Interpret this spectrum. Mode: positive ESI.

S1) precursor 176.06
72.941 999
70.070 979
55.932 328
Reads as inorganic or metal-containing ion. A better scan would help confirm this. (p = 0.78). It comes off at 11.4 min.

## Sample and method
Organism: Mus musculus
MS platform: ABI Sciex 5600 TripleTOF
Preparation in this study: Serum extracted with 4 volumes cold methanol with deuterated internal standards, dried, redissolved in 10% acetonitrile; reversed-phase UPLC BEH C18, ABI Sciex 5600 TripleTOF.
Material: serum
Treatment: none (chow diet)
Genotype: Ahr heterozygous (Ahr+/-)
Sample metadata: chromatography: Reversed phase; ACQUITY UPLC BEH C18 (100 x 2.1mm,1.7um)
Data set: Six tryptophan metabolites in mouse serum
